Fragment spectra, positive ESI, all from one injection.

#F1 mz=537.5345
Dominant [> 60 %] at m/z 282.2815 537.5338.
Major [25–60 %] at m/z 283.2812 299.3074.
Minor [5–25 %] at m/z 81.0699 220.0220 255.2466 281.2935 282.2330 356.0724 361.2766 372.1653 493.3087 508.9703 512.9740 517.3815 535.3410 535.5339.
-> Ion formula probably C34H69N2O2+. Eluted at 10.4 min.

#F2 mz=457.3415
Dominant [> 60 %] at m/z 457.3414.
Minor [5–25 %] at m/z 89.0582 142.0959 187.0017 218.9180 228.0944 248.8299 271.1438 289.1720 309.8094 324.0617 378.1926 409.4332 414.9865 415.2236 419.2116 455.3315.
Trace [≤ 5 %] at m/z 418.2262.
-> Ion formula probably C28H45N2O3+. This scan alone may not settle the call. Eluted at 10.0 min.

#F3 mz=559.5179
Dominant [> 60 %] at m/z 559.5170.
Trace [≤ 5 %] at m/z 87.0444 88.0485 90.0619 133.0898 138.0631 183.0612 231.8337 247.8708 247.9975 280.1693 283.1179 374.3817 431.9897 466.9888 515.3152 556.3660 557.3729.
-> Ion formula probably C34H68N2NaO2+. This ion alone may not settle the call. Eluted at 10.4 min.

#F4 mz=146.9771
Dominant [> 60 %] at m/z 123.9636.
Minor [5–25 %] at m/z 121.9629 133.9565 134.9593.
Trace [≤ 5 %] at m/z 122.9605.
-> Likely inorganic or metal-containing ion. Eluted at 10.2 min.

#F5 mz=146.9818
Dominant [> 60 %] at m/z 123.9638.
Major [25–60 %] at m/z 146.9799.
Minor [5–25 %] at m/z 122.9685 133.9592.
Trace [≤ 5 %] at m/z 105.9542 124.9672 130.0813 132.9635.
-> Likely inorganic or metal-containing ion. Eluted at 10.1 min.

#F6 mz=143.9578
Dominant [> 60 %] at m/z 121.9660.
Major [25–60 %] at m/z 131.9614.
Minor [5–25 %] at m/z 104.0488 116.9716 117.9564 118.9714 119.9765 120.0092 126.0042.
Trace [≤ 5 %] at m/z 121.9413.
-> Likely inorganic or metal-containing ion. This scan alone may not settle the call. Eluted at 10.4 min.

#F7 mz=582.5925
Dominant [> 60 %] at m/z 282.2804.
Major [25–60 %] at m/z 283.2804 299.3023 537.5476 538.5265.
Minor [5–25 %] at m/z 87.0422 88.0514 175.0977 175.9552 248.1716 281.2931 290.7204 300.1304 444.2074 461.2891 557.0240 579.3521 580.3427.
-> Ion formula probably C36H76N3O2+. This scan alone may not settle the call. Eluted at 10.5 min.

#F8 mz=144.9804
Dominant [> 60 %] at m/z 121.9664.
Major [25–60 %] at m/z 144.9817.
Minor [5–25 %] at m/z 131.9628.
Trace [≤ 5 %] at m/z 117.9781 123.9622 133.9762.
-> Likely inorganic or metal-containing ion. Eluted at 10.4 min.

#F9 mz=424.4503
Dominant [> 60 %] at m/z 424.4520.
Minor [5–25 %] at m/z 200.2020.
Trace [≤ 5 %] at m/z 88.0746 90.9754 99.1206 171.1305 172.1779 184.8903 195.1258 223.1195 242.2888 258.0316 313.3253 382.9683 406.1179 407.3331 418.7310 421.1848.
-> Ion formula probably C28H58NO+. This scan alone may not settle the call. Eluted at 10.0 min.

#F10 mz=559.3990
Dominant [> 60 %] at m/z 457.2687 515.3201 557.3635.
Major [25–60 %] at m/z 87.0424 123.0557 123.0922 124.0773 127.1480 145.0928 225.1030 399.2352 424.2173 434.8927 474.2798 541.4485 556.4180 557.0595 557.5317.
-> By mass alone: 127.1480 C9H19+, 123.0922 C7H11N2+. Eluted at 10.2 min.

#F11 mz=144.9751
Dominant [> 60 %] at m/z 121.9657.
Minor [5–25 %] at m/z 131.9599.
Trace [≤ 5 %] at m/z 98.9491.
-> Likely inorganic or metal-containing ion. This scan alone may not settle the call. Eluted at 10.2 min.

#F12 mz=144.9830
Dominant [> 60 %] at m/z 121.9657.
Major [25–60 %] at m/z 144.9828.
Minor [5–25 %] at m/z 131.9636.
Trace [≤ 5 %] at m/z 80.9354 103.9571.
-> Likely inorganic or metal-containing ion. Eluted at 10.3 min.

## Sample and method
Source: Homo sapiens
MS platform: maXis impact HD
Method: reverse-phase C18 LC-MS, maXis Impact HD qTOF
Extract: 90% ethanol-water
Material: stool (fecal swab)
Project: American Gut Phase 1 - Metabolomics
Tags: human, stool, fecal, metabolome
